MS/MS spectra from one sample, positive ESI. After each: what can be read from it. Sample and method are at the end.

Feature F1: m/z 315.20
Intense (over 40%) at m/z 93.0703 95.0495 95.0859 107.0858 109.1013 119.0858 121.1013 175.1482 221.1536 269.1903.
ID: Low-mass fragments fit 109.1013 C8H13+, 107.0858 C8H11+, 95.0859 C7H11+, 95.0495 C6H7O+, 93.0703 C7H9+. Elutes at 6.5 min.

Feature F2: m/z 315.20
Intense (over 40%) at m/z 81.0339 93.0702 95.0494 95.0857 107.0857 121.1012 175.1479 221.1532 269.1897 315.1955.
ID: Low-mass fragments fit 107.0857 C8H11+, 95.0857 C7H11+, 95.0494 C6H7O+, 93.0702 C7H9+, 81.0339 C5H5O+. Elutes at 6.6 min.

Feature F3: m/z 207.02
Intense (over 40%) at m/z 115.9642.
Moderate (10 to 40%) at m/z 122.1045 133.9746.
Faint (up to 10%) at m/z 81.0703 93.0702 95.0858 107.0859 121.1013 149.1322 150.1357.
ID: Unassigned. Elutes at 6.5 min.

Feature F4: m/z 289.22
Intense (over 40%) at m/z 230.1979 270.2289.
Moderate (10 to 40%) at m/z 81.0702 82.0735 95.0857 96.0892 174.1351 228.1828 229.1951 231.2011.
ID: Low-mass fragments fit 81.0702 C6H9+. Elutes at 6.5 min.

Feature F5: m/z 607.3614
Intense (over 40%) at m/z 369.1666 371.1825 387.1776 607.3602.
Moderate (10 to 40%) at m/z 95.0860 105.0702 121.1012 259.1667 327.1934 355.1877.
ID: Low-mass fragments fit 105.0702 C8H9+, 95.0860 C7H11+. Elutes at 6.5 min.

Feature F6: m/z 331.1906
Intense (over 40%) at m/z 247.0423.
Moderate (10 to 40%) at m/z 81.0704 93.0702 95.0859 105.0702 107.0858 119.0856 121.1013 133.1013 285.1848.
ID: Low-mass fragments fit 119.0856 C9H11+, 107.0858 C8H11+, 105.0702 C8H9+, 95.0859 C7H11+, 93.0702 C7H9+, 81.0704 C6H9+. Elutes at 6.5 min.

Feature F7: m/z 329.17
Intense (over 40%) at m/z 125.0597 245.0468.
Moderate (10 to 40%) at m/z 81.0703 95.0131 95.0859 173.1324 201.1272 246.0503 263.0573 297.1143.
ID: Low-mass fragments fit 173.1324 C13H17+, 125.0597 C7H9O2+, 95.0859 C7H11+, 95.0131 C5H3O2+, 81.0703 C6H9+. Elutes at 6.5 min.

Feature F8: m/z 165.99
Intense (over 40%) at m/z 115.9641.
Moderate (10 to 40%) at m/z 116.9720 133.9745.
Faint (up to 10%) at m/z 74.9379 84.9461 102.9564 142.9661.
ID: Likely inorganic or metal-containing ion. Elutes at 6.6 min.

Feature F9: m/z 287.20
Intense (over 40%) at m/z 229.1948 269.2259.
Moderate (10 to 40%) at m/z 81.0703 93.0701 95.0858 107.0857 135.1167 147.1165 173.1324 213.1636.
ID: Low-mass fragments fit 173.1324 C13H17+, 107.0857 C8H11+, 95.0858 C7H11+, 93.0701 C7H9+, 81.0703 C6H9+. Elutes at 6.4 min.

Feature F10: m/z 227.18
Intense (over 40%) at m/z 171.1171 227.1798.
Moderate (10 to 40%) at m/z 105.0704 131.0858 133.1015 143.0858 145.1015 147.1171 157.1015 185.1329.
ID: Low-mass fragments fit 171.1171 C13H15+, 157.1015 C12H13+, 143.0858 C11H11+, 105.0704 C8H9+. Elutes at 6.4 min.

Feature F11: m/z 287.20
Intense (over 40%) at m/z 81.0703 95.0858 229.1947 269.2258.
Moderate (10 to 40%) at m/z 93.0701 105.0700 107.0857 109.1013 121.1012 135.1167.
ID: Low-mass fragments fit 109.1013 C8H13+, 107.0857 C8H11+, 105.0700 C8H9+, 95.0858 C7H11+, 93.0701 C7H9+, 81.0703 C6H9+. Elutes at 6.6 min.

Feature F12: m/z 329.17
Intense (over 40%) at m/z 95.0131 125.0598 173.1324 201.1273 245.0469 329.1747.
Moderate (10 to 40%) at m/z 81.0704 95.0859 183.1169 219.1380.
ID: Low-mass fragments fit 173.1324 C13H17+, 125.0598 C7H9O2+, 95.0859 C7H11+, 95.0131 C5H3O2+, 81.0704 C6H9+. Elutes at 6.7 min.

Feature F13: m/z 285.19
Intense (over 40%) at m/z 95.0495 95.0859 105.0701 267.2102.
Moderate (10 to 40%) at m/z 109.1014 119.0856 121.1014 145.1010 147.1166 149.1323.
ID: Low-mass fragments fit 149.1323 C11H17+, 109.1014 C8H13+, 95.0859 C7H11+, 95.0495 C6H7O+. Elutes at 6.5 min.

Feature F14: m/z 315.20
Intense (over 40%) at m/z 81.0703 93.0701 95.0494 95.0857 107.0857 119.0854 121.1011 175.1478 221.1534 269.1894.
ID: Low-mass fragments fit 107.0857 C8H11+, 95.0857 C7H11+, 95.0494 C6H7O+, 93.0701 C7H9+, 81.0703 C6H9+. Elutes at 6.7 min.

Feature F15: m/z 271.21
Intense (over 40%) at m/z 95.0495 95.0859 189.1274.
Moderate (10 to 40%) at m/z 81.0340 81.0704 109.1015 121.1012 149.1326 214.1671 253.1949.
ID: Low-mass fragments fit 109.1015 C8H13+, 95.0859 C7H11+, 81.0704 C6H9+. Elutes at 6.5 min.

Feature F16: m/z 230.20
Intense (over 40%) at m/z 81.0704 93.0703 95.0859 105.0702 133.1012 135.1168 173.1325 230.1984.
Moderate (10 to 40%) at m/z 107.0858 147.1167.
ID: Not annotated. Elutes at 6.5 min.

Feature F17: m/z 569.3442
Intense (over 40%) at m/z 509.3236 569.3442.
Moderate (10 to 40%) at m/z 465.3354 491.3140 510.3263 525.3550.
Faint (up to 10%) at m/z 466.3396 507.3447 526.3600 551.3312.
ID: No confident match or formula. Elutes at 6.5 min.

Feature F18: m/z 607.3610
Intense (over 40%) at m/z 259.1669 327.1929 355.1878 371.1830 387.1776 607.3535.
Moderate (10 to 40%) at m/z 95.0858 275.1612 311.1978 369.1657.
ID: Low-mass fragments fit 95.0858 C7H11+. Elutes at 6.6 min.

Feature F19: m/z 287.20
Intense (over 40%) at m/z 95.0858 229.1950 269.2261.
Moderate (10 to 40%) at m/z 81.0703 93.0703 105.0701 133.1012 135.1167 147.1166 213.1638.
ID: Low-mass fragments fit 105.0701 C8H9+, 95.0858 C7H11+, 93.0703 C7H9+, 81.0703 C6H9+. Elutes at 6.5 min.

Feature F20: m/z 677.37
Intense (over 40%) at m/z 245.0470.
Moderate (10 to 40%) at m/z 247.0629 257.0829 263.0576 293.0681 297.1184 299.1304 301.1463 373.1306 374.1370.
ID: Unassigned. Elutes at 6.5 min.

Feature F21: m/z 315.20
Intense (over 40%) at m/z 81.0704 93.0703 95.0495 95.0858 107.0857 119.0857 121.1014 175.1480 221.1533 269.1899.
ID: Low-mass fragments fit 107.0857 C8H11+, 95.0858 C7H11+, 95.0495 C6H7O+, 93.0703 C7H9+, 81.0704 C6H9+. Elutes at 6.6 min.

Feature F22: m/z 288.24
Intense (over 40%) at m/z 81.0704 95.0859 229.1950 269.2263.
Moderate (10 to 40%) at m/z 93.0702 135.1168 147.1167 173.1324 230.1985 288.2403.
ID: Low-mass fragments fit 95.0859 C7H11+, 93.0702 C7H9+, 81.0704 C6H9+. Elutes at 6.5 min.

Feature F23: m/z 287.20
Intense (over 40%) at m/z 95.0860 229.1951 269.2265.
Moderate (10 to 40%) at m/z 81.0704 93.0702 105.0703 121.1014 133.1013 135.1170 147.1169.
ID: Low-mass fragments fit 105.0703 C8H9+, 95.0860 C7H11+, 93.0702 C7H9+, 81.0704 C6H9+. Elutes at 6.5 min.

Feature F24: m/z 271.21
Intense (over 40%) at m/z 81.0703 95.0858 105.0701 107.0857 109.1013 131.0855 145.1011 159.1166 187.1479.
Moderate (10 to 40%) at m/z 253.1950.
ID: Low-mass fragments fit 109.1013 C8H13+, 95.0858 C7H11+, 81.0703 C6H9+. Elutes at 6.6 min.

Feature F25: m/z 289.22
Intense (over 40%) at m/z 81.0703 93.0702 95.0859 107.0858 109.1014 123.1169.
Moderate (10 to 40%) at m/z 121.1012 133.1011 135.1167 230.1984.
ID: Low-mass fragments fit 81.0703 C6H9+. Elutes at 6.6 min.

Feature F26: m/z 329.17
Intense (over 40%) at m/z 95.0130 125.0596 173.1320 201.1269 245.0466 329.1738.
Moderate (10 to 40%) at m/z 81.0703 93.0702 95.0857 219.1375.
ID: Low-mass fragments fit 125.0596 C7H9O2+, 95.0857 C7H11+, 95.0130 C5H3O2+, 93.0702 C7H9+, 81.0703 C6H9+. Elutes at 6.6 min.

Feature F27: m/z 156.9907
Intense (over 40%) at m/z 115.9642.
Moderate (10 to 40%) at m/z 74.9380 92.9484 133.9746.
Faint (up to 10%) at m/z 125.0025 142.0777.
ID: Likely inorganic or metal-containing ion. Elutes at 6.6 min.

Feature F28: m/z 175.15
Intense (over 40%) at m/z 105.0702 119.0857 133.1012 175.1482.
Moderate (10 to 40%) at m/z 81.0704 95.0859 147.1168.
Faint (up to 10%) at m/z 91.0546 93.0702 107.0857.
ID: Low-mass fragments fit 119.0857 C9H11+, 107.0857 C8H11+, 105.0702 C8H9+, 95.0859 C7H11+, 93.0702 C7H9+, 91.0546 C7H7+, 81.0704 C6H9+. Elutes at 6.5 min.

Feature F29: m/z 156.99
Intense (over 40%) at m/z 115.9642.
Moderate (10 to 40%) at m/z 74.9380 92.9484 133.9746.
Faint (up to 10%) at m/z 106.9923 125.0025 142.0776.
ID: Likely inorganic or metal-containing ion. Elutes at 6.5 min.

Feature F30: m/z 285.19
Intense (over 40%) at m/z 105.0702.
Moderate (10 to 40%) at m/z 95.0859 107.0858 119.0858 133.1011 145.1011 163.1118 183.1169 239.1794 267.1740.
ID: Low-mass fragments fit 107.0858 C8H11+, 95.0859 C7H11+. Elutes at 6.6 min.

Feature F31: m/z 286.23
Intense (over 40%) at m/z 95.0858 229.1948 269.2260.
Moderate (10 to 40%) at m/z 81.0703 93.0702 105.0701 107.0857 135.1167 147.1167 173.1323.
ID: Low-mass fragments fit 95.0858 C7H11+, 93.0702 C7H9+, 81.0703 C6H9+. Elutes at 6.5 min.

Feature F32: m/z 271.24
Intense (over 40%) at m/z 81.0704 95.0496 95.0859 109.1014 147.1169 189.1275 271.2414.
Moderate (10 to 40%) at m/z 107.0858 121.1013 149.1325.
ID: Low-mass fragments fit 149.1325 C11H17+, 109.1014 C8H13+, 107.0858 C8H11+, 95.0859 C7H11+, 81.0704 C6H9+. Elutes at 6.5 min.

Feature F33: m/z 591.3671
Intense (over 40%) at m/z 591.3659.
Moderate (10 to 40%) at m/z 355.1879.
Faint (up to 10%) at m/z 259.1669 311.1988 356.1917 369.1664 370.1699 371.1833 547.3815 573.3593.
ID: No confident match or formula. Elutes at 6.7 min.

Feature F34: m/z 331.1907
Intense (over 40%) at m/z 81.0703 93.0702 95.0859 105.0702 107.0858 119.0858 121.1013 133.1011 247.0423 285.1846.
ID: Low-mass fragments fit 119.0858 C9H11+, 107.0858 C8H11+, 105.0702 C8H9+, 95.0859 C7H11+, 93.0702 C7H9+, 81.0703 C6H9+. Elutes at 6.6 min.

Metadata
Species: Euphorbiaceae
Acquired on: Q-Exactive Plus
Preparation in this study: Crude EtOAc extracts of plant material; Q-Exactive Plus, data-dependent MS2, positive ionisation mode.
Sample: extract: ethyl acetate; material: plant crude extract; setting: New Caledonia; method: Q-Exactive Plus, ddMS2, positive mode
Title: New Caledonian Euphorbiaceae part1
